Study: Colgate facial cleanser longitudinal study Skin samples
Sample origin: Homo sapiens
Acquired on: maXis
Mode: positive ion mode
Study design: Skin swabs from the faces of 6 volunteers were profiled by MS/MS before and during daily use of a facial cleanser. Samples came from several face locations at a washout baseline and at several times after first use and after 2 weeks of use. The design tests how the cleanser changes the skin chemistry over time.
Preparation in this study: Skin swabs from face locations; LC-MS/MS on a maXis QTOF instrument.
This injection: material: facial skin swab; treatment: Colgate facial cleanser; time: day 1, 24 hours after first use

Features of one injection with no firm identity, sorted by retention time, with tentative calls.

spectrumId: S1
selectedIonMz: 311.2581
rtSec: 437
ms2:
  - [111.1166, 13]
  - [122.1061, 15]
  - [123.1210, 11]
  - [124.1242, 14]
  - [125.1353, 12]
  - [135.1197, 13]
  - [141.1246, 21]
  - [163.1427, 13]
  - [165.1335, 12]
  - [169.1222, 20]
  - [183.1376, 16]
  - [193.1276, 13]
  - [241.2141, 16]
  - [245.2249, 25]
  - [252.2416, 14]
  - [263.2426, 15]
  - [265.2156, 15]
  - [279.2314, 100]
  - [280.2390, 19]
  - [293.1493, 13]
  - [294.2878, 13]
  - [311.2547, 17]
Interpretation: Mass differences fit CH4O to 279.2314, C2H6O to 265.2156. Best ion formula, uncertain: C19H35O3+.

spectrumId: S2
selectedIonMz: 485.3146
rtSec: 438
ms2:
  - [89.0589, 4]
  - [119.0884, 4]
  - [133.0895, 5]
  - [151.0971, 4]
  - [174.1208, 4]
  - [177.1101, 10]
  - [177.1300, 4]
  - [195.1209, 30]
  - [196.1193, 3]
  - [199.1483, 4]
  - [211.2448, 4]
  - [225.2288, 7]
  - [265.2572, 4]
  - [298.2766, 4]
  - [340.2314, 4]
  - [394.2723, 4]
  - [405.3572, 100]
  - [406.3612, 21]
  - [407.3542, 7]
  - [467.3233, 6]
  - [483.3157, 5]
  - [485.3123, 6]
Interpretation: Mass differences fit SO3 to 405.3572. Best ion formula, uncertain: C23H49O8S+. This ion alone may not settle the call.

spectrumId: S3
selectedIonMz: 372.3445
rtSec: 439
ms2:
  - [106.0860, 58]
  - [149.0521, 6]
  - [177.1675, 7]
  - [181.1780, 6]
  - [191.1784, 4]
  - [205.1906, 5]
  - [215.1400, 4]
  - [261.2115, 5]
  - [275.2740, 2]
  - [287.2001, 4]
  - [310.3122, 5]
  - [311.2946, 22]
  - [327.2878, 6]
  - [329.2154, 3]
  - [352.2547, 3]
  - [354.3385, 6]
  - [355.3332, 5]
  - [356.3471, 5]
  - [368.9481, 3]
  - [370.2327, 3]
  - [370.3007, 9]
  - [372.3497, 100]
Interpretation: Best ion formula, uncertain: C22H46NO3+.
Possible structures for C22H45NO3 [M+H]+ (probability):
N,N-bis(2-hydroxyethyl)octadecanamide, CCCCCCCCCCCCCCCCCC(=O)N(CCO)CCO 0.35
2-(2-hydroxyethylamino)ethyl octadecanoate, CCCCCCCCCCCCCCCCCC(=O)OCCNCCO 0.04
not listed 0.61

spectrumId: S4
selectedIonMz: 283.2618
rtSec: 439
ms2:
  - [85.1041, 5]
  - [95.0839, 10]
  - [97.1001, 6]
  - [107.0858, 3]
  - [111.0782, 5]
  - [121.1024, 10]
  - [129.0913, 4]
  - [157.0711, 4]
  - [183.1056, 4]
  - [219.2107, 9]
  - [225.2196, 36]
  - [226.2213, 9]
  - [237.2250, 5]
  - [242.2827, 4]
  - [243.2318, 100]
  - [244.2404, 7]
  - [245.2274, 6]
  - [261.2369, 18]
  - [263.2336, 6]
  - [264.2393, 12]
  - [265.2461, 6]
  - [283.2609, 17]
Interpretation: C18H35O2+; most likely C18H34O2 as [M+H]+. No structure assigned.
Possible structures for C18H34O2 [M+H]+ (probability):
cyclopropyl 2-pentyldecanoate, CCCCCCCCC(CCCCC)C(=O)OC1CC1 0.08
11E-Hexadecenyl acetate, CCCCC=CCCCCCCCCCCOC(C)=O 0.04
not listed 0.88

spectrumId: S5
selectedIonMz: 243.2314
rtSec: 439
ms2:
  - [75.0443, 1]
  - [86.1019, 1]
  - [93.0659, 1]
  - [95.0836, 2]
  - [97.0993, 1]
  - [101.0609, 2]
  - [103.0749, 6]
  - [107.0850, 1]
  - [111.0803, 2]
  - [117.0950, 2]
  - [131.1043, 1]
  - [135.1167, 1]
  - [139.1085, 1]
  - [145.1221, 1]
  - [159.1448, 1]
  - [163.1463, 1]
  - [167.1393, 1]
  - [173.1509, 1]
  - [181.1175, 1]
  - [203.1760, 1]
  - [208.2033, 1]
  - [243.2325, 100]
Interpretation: C15H31O2+; most likely C15H30O2 as [M+H]+. No structure assigned.

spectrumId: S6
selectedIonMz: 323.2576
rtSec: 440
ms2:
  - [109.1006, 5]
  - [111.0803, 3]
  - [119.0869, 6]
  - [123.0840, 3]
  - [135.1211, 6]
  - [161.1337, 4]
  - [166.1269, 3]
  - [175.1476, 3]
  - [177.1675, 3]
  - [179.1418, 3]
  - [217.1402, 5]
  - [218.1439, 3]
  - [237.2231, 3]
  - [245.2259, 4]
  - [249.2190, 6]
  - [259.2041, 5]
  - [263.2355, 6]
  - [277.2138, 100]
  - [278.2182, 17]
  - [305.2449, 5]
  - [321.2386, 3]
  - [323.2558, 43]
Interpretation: C20H35O3+; most likely C20H34O3 as [M+H]+. No structure assigned.

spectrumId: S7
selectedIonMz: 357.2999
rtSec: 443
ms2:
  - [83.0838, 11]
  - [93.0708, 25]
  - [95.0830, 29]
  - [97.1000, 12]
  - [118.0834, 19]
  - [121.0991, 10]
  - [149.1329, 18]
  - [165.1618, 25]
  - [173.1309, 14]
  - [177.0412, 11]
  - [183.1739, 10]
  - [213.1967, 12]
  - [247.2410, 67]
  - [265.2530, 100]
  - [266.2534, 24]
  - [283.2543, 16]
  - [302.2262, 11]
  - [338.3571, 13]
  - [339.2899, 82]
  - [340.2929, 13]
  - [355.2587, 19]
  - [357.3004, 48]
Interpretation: Mass differences fit H2O to 339.2899. C21H41O4+; most likely C21H40O4 as [M+H]+. No structure assigned.

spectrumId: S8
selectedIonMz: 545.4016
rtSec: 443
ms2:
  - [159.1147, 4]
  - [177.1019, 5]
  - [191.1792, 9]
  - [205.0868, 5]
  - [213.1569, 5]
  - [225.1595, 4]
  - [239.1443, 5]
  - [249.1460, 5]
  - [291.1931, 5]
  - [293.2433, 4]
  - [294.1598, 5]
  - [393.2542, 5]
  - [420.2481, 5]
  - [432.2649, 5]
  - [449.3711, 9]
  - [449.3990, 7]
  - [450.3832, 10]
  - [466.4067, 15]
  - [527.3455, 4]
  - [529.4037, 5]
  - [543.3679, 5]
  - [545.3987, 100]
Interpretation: Best ion formula, uncertain: C28H58NaO8+. This ion alone may not settle the call.

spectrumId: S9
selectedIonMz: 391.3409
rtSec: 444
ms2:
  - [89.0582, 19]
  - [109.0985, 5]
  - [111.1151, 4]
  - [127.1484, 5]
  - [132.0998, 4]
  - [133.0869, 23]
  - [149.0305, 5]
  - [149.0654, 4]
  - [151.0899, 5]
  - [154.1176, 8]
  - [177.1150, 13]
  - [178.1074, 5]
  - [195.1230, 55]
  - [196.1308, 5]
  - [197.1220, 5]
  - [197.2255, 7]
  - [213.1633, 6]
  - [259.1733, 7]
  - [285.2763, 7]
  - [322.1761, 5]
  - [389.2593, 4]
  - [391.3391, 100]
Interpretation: C22H47O5+; most likely C22H46O5 as [M+H]+. No structure assigned. This scan alone may not settle the call.
Possible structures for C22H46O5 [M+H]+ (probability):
2-[2-[2-(2-tetradecoxyethoxy)ethoxy]ethoxy]ethanol, CCCCCCCCCCCCCCOCCOCCOCCOCCO 0.47
not listed 0.53

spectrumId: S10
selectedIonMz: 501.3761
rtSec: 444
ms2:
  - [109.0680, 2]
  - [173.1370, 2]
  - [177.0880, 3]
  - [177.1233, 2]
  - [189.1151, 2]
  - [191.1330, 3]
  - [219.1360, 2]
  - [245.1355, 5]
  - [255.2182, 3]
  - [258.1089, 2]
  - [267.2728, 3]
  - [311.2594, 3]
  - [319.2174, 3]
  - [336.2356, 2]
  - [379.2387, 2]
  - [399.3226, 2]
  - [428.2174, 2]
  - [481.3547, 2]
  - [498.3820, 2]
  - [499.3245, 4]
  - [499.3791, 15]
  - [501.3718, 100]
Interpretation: Best ion formula, uncertain: C26H54NaO7+. This ion alone may not settle the call.

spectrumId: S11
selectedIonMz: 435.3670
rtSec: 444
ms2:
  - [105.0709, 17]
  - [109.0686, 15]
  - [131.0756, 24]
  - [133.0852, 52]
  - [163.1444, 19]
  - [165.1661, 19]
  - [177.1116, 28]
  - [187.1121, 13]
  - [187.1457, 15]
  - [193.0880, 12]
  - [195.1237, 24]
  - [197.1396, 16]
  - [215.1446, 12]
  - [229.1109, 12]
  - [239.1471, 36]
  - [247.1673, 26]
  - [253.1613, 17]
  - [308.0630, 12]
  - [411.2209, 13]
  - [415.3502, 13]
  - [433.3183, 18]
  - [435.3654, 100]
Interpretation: Best ion formula, uncertain: C24H51O6+.

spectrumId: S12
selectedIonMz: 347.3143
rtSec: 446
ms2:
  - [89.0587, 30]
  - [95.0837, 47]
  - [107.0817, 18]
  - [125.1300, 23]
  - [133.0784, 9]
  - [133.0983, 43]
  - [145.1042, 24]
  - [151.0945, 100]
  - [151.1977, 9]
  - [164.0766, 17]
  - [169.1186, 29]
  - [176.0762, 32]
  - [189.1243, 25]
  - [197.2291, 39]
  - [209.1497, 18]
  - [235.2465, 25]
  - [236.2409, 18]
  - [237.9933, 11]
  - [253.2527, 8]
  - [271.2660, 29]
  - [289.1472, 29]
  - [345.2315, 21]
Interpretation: Ion formula C20H43O4+; adduct and structure open. This scan alone may not settle the call. Much of the strong signal is not assigned to this ion.

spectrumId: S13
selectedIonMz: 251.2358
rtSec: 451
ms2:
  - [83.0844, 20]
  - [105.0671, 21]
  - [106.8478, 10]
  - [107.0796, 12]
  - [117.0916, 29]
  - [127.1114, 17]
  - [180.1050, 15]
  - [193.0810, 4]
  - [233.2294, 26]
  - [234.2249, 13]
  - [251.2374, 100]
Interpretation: Best ion formula, uncertain: C17H31O+.

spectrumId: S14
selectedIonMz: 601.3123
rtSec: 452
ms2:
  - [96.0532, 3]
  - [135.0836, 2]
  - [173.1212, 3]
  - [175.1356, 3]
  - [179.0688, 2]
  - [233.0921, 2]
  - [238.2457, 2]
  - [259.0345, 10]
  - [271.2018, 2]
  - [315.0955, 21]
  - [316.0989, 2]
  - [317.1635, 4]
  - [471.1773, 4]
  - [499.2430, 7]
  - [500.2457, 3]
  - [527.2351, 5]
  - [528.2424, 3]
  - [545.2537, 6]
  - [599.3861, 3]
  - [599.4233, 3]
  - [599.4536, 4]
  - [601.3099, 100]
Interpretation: C28H51NaO10P+; most likely C28H51O10P as [M+Na]+. No structure assigned. This scan alone may not settle the call.

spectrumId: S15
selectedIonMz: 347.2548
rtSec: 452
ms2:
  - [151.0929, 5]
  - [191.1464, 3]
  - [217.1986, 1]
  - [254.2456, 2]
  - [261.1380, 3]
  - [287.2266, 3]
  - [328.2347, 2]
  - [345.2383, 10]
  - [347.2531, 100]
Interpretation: Ion formula C20H36NaO3+; adduct and structure open. This ion alone may not settle the call.

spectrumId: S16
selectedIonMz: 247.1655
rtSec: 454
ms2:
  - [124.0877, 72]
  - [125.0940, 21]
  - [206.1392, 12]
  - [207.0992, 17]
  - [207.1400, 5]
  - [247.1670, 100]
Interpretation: Best ion formula, uncertain: C12H19N6+. This scan alone may not settle the call.

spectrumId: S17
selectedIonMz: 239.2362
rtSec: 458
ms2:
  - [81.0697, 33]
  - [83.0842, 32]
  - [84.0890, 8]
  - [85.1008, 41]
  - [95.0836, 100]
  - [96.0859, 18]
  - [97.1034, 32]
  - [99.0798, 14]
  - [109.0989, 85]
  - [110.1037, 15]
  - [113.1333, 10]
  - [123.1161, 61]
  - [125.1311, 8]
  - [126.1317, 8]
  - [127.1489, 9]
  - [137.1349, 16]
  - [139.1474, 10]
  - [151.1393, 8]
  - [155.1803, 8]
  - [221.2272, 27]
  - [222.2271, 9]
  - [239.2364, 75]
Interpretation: Ion formula C16H31O+; adduct and structure open. This scan alone may not settle the call.

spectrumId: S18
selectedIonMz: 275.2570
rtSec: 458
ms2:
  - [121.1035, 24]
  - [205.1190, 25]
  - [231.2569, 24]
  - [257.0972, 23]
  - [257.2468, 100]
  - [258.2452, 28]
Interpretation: Mass differences fit H2O to 257.2468. Best ion formula, uncertain: C16H35O3+. This scan alone may not settle the call.

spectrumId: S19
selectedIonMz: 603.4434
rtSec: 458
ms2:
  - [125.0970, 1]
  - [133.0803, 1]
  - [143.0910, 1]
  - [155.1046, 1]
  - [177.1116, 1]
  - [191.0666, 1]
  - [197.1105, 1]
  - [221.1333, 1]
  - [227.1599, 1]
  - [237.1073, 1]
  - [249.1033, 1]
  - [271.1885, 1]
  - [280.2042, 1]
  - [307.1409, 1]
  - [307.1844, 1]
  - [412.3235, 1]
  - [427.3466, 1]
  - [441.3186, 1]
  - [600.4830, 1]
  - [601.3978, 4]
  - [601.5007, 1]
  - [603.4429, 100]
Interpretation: Best ion formula, uncertain: C31H64NaO9+. This ion alone may not settle the call.

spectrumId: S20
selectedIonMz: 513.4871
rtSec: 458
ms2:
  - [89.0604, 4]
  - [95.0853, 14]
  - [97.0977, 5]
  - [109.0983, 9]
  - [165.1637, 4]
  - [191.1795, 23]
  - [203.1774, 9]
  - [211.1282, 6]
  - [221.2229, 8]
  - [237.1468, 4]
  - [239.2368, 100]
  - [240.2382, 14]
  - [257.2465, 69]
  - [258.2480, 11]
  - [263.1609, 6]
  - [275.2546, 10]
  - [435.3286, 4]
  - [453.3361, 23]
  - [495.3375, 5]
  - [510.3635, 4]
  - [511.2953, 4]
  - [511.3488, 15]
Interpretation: Ion formula C32H65O4+; adduct and structure open. This scan alone may not settle the call.

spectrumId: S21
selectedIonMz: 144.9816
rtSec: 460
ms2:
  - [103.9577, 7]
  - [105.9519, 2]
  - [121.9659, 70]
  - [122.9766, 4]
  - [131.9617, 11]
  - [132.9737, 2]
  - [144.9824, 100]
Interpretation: Likely inorganic or metal-containing ion.

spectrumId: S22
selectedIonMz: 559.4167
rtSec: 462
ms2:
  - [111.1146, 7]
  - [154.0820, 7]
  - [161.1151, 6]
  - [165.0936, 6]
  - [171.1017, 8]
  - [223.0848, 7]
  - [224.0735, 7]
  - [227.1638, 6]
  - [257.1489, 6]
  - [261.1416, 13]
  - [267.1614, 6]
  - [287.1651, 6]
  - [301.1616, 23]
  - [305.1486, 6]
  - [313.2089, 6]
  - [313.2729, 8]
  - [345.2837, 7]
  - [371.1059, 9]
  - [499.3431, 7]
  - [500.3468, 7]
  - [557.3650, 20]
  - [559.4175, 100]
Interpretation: Best ion formula, uncertain: C29H60NaO8+. This ion alone may not settle the call.
